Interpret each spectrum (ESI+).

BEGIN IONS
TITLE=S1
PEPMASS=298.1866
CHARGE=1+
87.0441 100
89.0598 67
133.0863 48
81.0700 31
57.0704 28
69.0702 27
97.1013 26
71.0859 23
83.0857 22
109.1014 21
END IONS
C12H28NO7+; most likely C12H24O7 as [M+NH4]+. No structure assigned. A better scan would help confirm this. RT = 1.2 min.
Fragment ions: 57.0704: C4H9+ | 69.0702: C5H9+ | 71.0859: C5H11+ | 81.0700: C6H9+ | 83.0857: C6H11+ | 87.0441: C4H7O2+ | 89.0598: C4H9O2+ | 97.1013: C7H13+ | 109.1014: C8H13+ | 133.0863: C6H13O3+
Ranked candidates for C12H24O7 [M+NH4]+: CCOC(=O)COCCOCCOCCOCCO: 0.35 | none of these: 0.65

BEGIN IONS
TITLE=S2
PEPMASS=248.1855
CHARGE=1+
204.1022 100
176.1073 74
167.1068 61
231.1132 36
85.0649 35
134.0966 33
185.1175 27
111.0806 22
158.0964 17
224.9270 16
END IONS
Ion formula C12H26NO4+; adduct and structure open. Much of the strong signal is not assigned to this ion. RT = 1.3 min

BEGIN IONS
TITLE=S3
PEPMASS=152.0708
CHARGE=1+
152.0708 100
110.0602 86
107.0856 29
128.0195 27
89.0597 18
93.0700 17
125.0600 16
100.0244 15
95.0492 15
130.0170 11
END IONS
[M+H]+ of C8H9NO2; best candidate, uncertain: Acetaminophen, CC(=O)Nc1ccc(O)cc1. RT = 1.3 min.
Fragment ions: 93.0700: C7H9+ | 95.0492: C6H7O+ | 110.0602: C6H8NO+ | 125.0600: C7H9O2+ | 152.0708: C8H10NO2+ (precursor)
Ranked candidates for C8H9NO2 [M+H]+: Acetaminophen, CC(=O)Nc1ccc(O)cc1: 0.58 | N-[(E)-2-(furan-3-yl)ethenyl]acetamide, CC(=O)NC=Cc1ccoc1: 0.03 | none of these: 0.39

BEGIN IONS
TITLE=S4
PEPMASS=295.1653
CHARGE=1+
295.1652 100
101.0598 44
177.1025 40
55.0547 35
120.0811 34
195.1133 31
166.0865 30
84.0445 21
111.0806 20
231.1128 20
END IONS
C15H23N2O4+; most likely C15H22N2O4 as [M+H]+. No structure assigned. A better scan would help confirm this. RT = 1.3 min.
Fragment ions: 55.0547: C4H7+ | 84.0445: C4H6NO+ | 101.0598: C5H9O2+ | 111.0806: C7H11O+ | 120.0811: C8H10N+ | 166.0865: C9H12NO2+ | 177.1025: C10H13N2O+ | 195.1133: C10H15N2O2+ | 231.1128: C13H15N2O2+ | 295.1652: C15H23N2O4+ (precursor)
Ranked candidates for C15H22N2O4 [M+H]+: H-Leu-Tyr-OH, CC(C)CC(N)C(=O)NC(Cc1ccc(O)cc1)C(=O)O: 0.16 | Ile-Tyr, CCC(C)C(N)C(=O)NC(Cc1ccc(O)cc1)C(=O)O: 0.06 | none of these: 0.78

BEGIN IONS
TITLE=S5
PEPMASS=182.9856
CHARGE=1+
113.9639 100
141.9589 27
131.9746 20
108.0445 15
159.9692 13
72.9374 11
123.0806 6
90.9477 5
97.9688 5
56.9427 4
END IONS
Likely inorganic or metal-containing ion. RT = 1.3 min

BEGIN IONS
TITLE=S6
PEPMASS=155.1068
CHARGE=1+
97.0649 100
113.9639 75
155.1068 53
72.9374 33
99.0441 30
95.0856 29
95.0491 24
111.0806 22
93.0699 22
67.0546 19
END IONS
C9H15O2+; most likely C9H14O2 as [M+H]+. No structure assigned. RT = 1.3 min.
Fragment ions: 67.0546: C5H7+ | 93.0699: C7H9+ | 95.0491: C6H7O+ | 95.0856: C7H11+ | 97.0649: C6H9O+ | 99.0441: C5H7O2+ | 111.0806: C7H11O+ | 155.1068: C9H15O2+ (precursor)

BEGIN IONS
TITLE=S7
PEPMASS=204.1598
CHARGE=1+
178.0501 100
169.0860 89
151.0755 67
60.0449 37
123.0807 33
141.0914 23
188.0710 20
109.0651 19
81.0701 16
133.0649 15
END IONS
Best ion formula, uncertain: C10H22NO3+. A better scan would help confirm this. Much of the strong signal is not assigned to this ion. RT = 1.3 min

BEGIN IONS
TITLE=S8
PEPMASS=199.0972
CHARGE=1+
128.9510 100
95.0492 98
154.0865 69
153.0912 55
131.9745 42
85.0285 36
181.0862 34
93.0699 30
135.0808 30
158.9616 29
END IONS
Mass differences fit H2O to 181.0862, CH2O2 to 153.0912, CH2O2 + H2O to 135.0808. By mass alone: 154.0865 C8H12NO2+, 153.0912 C9H13O2+, 135.0808 C9H11O+, 95.0492 C6H7O+, 93.0699 C7H9+, 85.0285 C4H5O2+. RT = 1.3 min

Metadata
Organism or sample type: Homo sapiens
MS platform: Q Exactive
Study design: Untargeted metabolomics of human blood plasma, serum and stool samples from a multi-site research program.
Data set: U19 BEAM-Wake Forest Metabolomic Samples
